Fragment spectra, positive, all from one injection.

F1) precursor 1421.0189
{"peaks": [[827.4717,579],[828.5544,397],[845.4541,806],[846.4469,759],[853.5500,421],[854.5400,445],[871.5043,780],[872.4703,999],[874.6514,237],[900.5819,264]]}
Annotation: Ion formula probably C77H146NO17P2+. The selected precursor is its M+2 isotope peak. Observed at 1504 s.

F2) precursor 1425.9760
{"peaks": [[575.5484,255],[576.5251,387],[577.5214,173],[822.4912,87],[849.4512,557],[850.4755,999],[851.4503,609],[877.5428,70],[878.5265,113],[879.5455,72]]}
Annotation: Ion formula probably C77H142NaO17P2+. The selected precursor is its M+2 isotope peak. Observed at 1506 s.

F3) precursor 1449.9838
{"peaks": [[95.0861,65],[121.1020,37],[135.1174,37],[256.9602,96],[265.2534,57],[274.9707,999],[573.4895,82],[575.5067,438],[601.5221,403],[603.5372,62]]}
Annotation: Ion formula probably C79H144NaO17P2+. Observed at 1509 s.
Annotated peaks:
  274.9707 C3H10NaO9P2+
  265.2534 C18H33O+
  256.9602 C3H8NaO8P2+
  95.0861 C7H11+

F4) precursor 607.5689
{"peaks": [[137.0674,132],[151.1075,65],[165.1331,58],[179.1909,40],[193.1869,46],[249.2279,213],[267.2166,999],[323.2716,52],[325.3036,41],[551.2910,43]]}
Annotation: Ion formula C39H75O4+; adduct and structure open. A better scan would help confirm this. Some main peaks are unassigned, so the spectrum may be mixed. Observed at 1513 s.

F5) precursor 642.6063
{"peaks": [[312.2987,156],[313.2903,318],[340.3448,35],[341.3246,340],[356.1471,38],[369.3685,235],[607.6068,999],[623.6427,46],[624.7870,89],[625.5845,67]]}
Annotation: Ion formula probably C39H80NO5+. A better scan would help confirm this. Some main peaks are unassigned, so the spectrum may be mixed. Observed at 1514 s.

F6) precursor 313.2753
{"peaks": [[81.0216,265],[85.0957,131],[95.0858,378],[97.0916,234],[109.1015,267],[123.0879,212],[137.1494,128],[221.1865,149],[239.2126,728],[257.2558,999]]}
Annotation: Ion formula C19H37O3+; adduct and structure open. A better scan would help confirm this. Some main peaks are unassigned, so the spectrum may be mixed. Observed at 1517 s.

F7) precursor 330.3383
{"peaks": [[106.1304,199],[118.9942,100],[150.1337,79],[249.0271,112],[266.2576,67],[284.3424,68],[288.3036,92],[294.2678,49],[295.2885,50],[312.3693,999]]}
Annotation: Ion formula probably C20H44NO2+. Some main peaks are unassigned, so the spectrum may be mixed. Observed at 1520 s.

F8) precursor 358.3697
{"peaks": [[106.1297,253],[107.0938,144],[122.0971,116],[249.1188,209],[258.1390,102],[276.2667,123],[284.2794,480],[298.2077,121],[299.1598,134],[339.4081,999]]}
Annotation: Ion formula probably C22H48NO2+. Some main peaks are unassigned, so the spectrum may be mixed. Observed at 1520 s.

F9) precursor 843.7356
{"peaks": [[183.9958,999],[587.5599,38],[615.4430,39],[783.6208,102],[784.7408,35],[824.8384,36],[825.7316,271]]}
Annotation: Ion formula probably C49H100N2O6P+. A better scan would help confirm this. Observed at 1523 s.

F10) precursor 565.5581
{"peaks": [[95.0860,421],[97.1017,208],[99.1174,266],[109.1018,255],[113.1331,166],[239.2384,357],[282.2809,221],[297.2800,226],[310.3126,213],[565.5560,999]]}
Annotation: Ion formula probably C37H73O3+. Another ion of the same compound would help confirm this. Observed at 1525 s.
Annotated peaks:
  565.5560 precursor
  297.2800 C19H37O2+
  239.2384 C16H31O+
  113.1331 C8H17+
  109.1018 C8H13+
  99.1174 C7H15+
  97.1017 C7H13+
  95.0860 C7H11+

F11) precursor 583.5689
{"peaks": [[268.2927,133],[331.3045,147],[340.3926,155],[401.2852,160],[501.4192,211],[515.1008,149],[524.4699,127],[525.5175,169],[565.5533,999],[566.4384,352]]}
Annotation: Ion formula C37H75O4+; adduct and structure open. A better scan would help confirm this. Observed at 1526 s.

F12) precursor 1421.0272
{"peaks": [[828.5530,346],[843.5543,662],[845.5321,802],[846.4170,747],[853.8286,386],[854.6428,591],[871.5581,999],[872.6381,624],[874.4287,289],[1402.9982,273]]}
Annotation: Ion formula probably C77H148NO17P2+. A better scan would help confirm this. Some main peaks are unassigned, so the spectrum may be mixed. Observed at 1528 s.

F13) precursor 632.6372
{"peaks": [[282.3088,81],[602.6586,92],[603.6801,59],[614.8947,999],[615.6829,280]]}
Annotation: Likely inorganic or metal-containing ion. Observed at 1529 s.

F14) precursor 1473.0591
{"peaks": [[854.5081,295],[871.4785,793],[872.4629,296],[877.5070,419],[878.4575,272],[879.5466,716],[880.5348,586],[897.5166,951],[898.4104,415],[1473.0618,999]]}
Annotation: Ion formula probably C81H152NO17P2+. Some main peaks are unassigned, so the spectrum may be mixed. Observed at 1535 s.

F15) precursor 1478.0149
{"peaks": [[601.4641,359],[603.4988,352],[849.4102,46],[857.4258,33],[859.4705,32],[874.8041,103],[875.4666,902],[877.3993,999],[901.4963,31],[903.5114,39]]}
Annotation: Ion formula probably C81H148NaO17P2+. A better scan would help confirm this. Some main peaks are unassigned, so the spectrum may be mixed. Observed at 1538 s.

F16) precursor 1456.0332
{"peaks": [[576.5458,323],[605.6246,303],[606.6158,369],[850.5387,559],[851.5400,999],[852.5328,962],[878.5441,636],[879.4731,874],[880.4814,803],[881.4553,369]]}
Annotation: Ion formula probably C81H149O17P2+. Another ion of the same compound would help confirm this. Some main peaks are unassigned, so the spectrum may be mixed. Observed at 1539 s.

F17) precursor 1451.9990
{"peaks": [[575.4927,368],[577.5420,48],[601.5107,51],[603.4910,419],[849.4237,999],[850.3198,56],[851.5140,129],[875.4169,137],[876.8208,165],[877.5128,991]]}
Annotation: Ion formula probably C79H146NaO17P2+. A better scan would help confirm this. Some main peaks are unassigned, so the spectrum may be mixed. Observed at 1540 s.

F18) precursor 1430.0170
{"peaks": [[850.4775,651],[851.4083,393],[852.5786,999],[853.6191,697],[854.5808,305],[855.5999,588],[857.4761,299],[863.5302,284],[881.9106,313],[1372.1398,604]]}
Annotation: Ion formula probably C79H147O17P2+. Another ion of the same compound would help confirm this. Some main peaks are unassigned, so the spectrum may be mixed. Observed at 1541 s.

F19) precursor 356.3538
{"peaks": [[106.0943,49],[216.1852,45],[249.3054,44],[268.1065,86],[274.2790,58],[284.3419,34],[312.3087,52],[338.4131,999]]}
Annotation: Ion formula probably C22H46NO2+. Some main peaks are unassigned, so the spectrum may be mixed. Observed at 1542 s.

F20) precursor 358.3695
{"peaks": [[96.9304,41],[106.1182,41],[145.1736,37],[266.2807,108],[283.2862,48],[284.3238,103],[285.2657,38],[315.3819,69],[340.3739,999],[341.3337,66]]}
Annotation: Ion formula probably C22H48NO2+. Observed at 1543 s.

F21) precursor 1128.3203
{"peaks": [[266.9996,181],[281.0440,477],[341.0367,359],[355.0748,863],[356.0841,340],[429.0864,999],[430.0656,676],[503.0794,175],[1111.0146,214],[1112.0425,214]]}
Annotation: Likely siloxane background ion. A better scan would help confirm this. Observed at 1544 s.

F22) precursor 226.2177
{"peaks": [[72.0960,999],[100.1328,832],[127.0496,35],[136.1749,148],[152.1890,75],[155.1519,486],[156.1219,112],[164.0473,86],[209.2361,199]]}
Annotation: Ion formula probably C14H28NO+. A better scan would help confirm this. Some main peaks are unassigned, so the spectrum may be mixed. Observed at 1546 s.

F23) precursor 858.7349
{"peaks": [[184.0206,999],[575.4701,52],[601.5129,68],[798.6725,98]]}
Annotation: Ion formula probably C50H101NO7P+. A better scan would help confirm this. Some main peaks are unassigned, so the spectrum may be mixed. Observed at 1550 s.

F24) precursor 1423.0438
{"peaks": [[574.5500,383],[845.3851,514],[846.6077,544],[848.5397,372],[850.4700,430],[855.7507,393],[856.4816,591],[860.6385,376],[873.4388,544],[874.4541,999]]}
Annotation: Ion formula probably C77H150NO17P2+. Some main peaks are unassigned, so the spectrum may be mixed. Observed at 1553 s.

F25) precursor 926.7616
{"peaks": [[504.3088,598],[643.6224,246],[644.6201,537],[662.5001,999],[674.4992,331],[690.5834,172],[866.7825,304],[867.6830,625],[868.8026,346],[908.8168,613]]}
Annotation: Ion formula probably C54H105NO8P+. Another ion of the same compound would help confirm this. Observed at 1554 s.

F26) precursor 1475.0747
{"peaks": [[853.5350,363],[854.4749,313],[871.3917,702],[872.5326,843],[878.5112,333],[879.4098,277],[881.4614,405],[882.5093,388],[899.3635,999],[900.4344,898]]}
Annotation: Ion formula probably C81H154NO17P2+. A better scan would help confirm this. Some main peaks are unassigned, so the spectrum may be mixed. Observed at 1555 s.

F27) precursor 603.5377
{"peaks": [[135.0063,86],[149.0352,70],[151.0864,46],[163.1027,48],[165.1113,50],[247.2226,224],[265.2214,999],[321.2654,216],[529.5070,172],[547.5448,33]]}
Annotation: Ion formula probably C39H71O4+. A better scan would help confirm this. Some main peaks are unassigned, so the spectrum may be mixed. Observed at 1556 s.

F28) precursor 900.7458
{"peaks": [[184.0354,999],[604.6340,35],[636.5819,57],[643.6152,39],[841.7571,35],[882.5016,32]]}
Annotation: Ion formula probably C52H103NO8P+. A better scan would help confirm this. Observed at 1557 s.

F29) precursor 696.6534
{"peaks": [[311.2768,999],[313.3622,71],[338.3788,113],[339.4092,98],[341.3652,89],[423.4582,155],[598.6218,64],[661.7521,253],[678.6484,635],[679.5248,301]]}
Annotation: Ion formula C43H86NO5+; adduct and structure open. Some main peaks are unassigned, so the spectrum may be mixed. Observed at 1558 s.

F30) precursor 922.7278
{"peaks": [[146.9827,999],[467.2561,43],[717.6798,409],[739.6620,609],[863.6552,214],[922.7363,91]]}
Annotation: Likely the lipid PC 44:1 (C52H102NO8P, [M+Na]+). Another ion of the same compound would help confirm this. Observed at 1560 s.
Annotated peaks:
  922.7363 precursor
  863.6552 C49H93NaO8P+ (C3H9N lost)
  467.2561 C23H41NaO6P+
  146.9827 C2H5NaO4P+

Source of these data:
Organism: Homo sapiens
Acquired on: LTQ Orbitrap Velos
Study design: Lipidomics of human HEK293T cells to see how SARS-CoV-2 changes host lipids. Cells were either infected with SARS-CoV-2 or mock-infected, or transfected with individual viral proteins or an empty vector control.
This injection: material: cells; time: 48 h; strain: HEK293T; treatment: GFP plasmid
Dataset: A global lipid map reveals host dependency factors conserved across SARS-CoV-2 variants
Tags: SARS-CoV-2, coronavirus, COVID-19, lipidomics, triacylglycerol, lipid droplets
